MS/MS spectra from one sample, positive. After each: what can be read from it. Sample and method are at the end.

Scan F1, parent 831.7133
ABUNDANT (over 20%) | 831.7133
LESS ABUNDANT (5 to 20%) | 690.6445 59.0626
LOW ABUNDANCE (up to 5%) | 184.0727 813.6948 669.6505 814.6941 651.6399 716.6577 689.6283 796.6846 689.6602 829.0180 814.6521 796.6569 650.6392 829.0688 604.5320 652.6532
Ion formula probably C51H95N2O6+. Another ion of the same compound would help confirm this. Elutes at 9.7 min.

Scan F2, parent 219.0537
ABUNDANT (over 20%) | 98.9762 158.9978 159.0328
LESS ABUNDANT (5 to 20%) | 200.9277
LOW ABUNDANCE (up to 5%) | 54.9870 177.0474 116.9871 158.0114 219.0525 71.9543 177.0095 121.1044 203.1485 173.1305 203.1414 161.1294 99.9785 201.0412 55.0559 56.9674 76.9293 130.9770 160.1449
Likely metal adduct ion. (p = 0.60). Elutes at 11.5 min.

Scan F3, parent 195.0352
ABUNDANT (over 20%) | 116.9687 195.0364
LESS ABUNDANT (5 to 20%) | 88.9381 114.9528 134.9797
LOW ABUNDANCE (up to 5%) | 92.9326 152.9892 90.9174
Likely inorganic or metal-containing ion. (p = 0.80). Elutes at 9.8 min.

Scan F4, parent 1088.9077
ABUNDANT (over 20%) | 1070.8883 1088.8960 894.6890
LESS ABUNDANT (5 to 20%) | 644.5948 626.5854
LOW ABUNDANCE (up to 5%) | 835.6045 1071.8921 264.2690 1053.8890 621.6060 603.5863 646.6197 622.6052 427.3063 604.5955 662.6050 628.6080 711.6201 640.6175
Ion formula probably C66H122NO10+. Elutes at 9.6 min.

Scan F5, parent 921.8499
ABUNDANT (over 20%) | 648.6354 620.6018 [C40H78NO3+] 622.6164 [C40H80NO3+] 647.6320 [C43H83O3+] 592.5738 904.8725 619.6000 [C41H79O3+] 594.5867 621.6178 [C41H81O3+]
LESS ABUNDANT (5 to 20%) | 591.5717 [C39H75O3+] 593.5837 [C39H77O3+] 580.5327 [C36H70NO4+] 662.6180 861.5613 606.5550 604.5389 836.6729 839.6673 59.0636
LOW ABUNDANCE (up to 5%) | 579.5414 605.5417 661.6060 [C38H81N2O6+] 578.5145 863.6656 566.5840 859.6735 577.5231 653.5886 579.5195 618.6212 676.6868 184.0701 656.6055 634.5826 903.7673 861.5137
Ion formula probably C57H113N2O6+. Another ion of the same compound would help confirm this. (p = 0.80). Elutes at 11.7 min.

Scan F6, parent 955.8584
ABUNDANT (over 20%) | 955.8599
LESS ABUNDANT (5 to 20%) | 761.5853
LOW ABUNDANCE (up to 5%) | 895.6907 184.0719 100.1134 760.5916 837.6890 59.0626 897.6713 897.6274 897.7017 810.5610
Ion formula probably C60H116NaO6+. Another ion of the same compound would help confirm this. Elutes at 11.8 min.

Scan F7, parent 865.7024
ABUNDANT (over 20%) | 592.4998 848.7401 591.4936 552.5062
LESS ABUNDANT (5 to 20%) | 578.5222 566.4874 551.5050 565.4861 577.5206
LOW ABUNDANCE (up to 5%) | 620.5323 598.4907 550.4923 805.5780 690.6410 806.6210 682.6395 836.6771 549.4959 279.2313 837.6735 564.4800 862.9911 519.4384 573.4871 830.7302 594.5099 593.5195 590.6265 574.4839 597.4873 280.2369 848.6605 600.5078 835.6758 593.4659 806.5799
Ion formula probably C55H94NO6+. The selected precursor is its M+1 isotope peak. Elutes at 9.6 min.

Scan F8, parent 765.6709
ABUNDANT (over 20%) | 765.6750 [C46H89N2O6+ precursor]
LESS ABUNDANT (5 to 20%) | 494.4299 548.4744 493.4246 [C31H57O4+] 520.4399
LOW ABUNDANCE (up to 5%) | 547.4730 [C35H63O4+] 59.0622 522.4543 [C32H60NO4+] 576.5116 [C37H68O4+•] 465.3896 [C24H53N2O6+] 575.4968 [C32H67N2O6+] 466.3930 184.0731 [C9H12O4+•] 748.6475 [C46H86NO6+] 491.4086 580.5419 521.4490 492.4139 496.4419 624.5009 520.4645 519.4523 [C32H59N2O3+] 468.4158 522.4676 467.4131 605.5524 [C39H73O4+] 576.4911 492.3949 183.1750 [C12H23O+] 519.4200 578.5215 237.2248 524.4643 521.4821 286.2473
Ion formula probably C46H89N2O6+. Another ion of the same compound would help confirm this. (p = 0.90). Elutes at 9.5 min.

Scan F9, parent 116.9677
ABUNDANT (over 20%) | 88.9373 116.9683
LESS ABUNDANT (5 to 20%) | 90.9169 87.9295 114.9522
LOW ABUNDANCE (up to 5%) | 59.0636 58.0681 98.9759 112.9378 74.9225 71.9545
Likely inorganic or metal-containing ion. (p = 0.80). Elutes at 12.0 min.

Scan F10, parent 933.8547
ABUNDANT (over 20%) | 933.8557 [C58H113N2O6+ precursor] 633.5705 [C40H75NO4+•] 634.5750 [C40H76NO4+]
LESS ABUNDANT (5 to 20%) | 605.5386 [C38H71NO4+•] 632.5662 606.5426 [C38H72NO4+] 604.5344
LOW ABUNDANCE (up to 5%) | 631.5634 916.8246 603.5317 630.5560 635.5860
Ion formula probably C58H113N2O6+. Another ion of the same compound would help confirm this. (p = 0.89). Elutes at 10.8 min.

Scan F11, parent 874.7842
ABUNDANT (over 20%) | 689.6413 [C45H85O4+] 184.0734 [C9H12O4+•]
LOW ABUNDANCE (up to 5%) | 185.0768 100.1131 871.9008
Ion formula probably C55H104NO6+. Elutes at 9.9 min.

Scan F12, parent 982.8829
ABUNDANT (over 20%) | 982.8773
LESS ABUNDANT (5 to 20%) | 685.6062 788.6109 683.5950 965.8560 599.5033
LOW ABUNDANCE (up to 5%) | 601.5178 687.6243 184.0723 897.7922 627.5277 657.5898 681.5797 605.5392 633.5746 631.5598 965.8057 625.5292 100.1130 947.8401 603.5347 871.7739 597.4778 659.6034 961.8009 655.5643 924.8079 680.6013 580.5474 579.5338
Ion formula C63H116NO6+; adduct and structure open. Elutes at 11.0 min.

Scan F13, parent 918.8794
ABUNDANT (over 20%) | 619.5632 [C40H75O4+] 603.5323 617.5493 605.5490 [C39H73O4+]
LESS ABUNDANT (5 to 20%) | 621.5801 [C40H77O4+] 591.5338 [C38H71O4+] 631.5642 901.8181 645.5815
LOW ABUNDANCE (up to 5%) | 575.5016 915.8927 265.2528 589.5191 633.5764 577.5182 647.5967 339.2900
Ion formula probably C59H116NO5+. Elutes at 11.0 min.

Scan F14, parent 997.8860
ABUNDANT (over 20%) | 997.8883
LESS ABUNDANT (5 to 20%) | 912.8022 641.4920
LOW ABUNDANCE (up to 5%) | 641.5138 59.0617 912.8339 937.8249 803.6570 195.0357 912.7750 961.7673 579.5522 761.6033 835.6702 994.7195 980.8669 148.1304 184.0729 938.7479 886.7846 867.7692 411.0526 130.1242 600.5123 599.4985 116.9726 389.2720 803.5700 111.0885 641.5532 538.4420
Ion formula probably C63H117N2O6+. Another ion of the same compound would help confirm this. Elutes at 11.0 min.

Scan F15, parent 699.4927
ABUNDANT (over 20%) | 699.4908 [C37H73NaO8P+ precursor] 601.5140 [C37H70NaO4+]
LESS ABUNDANT (5 to 20%) | 579.5336 [C35H72NaO4+]
LOW ABUNDANCE (up to 5%) | 309.1304 639.2062 195.0334
C37H73NaO8P+; most likely C37H73O8P as [M+Na]+. No structure assigned. Class: Glycerophospholipids. This scan alone may not settle the call. (p = 0.74). Elutes at 13.8 min.

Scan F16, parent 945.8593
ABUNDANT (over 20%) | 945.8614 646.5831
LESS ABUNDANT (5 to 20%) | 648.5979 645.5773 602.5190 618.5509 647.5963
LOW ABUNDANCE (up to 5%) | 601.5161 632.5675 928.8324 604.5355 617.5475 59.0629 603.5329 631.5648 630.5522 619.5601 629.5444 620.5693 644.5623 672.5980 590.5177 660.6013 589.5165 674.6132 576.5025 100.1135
Ion formula probably C60H114NO6+. The selected precursor is its M+1 isotope peak. Elutes at 11.0 min.

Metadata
Source: Mus musculus
Study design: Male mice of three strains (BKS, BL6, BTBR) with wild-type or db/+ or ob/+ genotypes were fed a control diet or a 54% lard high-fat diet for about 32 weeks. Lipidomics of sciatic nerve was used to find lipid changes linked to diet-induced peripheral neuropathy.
Time: 36 weeks of age
Method: QTOF positive mode
Genotype: wild type
Material: sciatic nerve
Treatment: high-fat diet (54% kcal lard)
Strain: BTBR
Data set: Metabolomics Workbench ST000780 - GNPS - High fat diet and sciatic nerves functions
Repository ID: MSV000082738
